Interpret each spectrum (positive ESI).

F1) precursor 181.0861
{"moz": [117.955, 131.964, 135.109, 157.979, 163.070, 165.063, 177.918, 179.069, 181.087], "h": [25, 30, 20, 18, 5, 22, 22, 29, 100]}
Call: Best ion formula, uncertain: C10H13O3+. This scan alone may not settle the call. Retention time: 3.9 min.

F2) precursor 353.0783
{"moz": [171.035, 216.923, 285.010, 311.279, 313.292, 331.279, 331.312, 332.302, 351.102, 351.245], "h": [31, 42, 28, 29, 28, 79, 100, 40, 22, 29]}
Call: Best ion formula, uncertain: C18H18KO5+. This ion alone may not settle the call. Much of the strong signal is not assigned to this ion. Retention time: 7.2 min.

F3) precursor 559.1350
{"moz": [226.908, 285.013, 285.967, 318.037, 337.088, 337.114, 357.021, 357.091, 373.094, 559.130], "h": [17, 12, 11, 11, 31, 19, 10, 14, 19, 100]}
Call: Tentative formulas, best first: C24H28N2NaO10S+, score 0.10. Retention time: 7.7 min.

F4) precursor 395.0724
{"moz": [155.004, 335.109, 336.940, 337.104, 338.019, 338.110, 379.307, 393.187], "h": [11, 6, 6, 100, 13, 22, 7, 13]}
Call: Tentative formulas, best first: C20H13F2N4OS+, score 0.84. The first would be C20H12F2N4OS as [M+H]+. Retention time: 7.9 min.

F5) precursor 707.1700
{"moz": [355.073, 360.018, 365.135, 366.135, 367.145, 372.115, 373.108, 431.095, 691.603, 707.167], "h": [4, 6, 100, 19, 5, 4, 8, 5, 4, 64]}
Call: Tentative formulas, best first: C22H35N4O22+, score 0.09. Retention time: 8.6 min.

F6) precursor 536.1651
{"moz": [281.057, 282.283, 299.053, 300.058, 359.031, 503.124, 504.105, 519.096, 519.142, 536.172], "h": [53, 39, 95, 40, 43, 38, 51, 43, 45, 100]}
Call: Reads as siloxane background ion. This scan alone may not settle the call. Retention time: 9.6 min.

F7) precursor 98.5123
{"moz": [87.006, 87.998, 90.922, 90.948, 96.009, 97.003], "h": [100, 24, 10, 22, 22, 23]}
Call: Unassigned. Retention time: 10.0 min.

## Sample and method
Acquired on: maXis
Study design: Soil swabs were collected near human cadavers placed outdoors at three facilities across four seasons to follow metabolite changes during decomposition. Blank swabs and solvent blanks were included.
Run type: blank
Method: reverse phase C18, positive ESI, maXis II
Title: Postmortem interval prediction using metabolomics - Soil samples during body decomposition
